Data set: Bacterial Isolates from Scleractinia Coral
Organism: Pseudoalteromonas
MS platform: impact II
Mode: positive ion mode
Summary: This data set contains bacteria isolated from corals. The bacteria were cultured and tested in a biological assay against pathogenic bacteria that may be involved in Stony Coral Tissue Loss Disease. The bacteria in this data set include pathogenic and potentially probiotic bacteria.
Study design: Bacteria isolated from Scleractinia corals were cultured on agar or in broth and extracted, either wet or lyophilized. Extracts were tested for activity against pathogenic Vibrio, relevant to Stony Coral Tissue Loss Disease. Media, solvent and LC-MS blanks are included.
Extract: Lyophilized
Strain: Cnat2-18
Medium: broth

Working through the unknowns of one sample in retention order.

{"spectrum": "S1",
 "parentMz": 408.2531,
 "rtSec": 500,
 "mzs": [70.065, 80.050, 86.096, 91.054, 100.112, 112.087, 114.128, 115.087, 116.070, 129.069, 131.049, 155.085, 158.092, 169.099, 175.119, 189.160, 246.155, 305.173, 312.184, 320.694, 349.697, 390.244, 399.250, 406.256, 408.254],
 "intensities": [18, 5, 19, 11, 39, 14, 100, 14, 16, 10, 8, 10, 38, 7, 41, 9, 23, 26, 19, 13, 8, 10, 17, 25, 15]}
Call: By mass alone: 158.092 C6H12N3O2+, 114.128 C7H16N+, 100.112 C6H14N+.

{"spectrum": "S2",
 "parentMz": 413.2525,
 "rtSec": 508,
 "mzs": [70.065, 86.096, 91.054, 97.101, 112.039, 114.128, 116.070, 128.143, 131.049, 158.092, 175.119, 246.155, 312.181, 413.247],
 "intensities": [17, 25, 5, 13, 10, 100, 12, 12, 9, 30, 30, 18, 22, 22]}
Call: By mass alone: 158.092 C6H12N3O2+, 114.128 C7H16N+, 86.096 C5H12N+. Commonly read as 86.096 (leucine or isoleucine immonium), though other structures fit.

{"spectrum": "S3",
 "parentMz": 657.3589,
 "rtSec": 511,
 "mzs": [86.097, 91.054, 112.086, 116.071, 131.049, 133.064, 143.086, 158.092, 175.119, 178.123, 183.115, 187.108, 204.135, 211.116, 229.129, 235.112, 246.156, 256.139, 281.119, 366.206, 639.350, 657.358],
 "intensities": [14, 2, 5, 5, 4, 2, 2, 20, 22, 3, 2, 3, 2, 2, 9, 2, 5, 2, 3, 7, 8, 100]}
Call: Formula candidates: C33H49N6O8+ (score 0.09, explains 92%). Losses from the precursor: H2O to 639.350. By mass alone: 158.092 C6H12N3O2+, 116.071 C5H10NO2+, 86.097 C5H12N+. Commonly read as 86.097 (leucine or isoleucine immonium), though other structures fit.
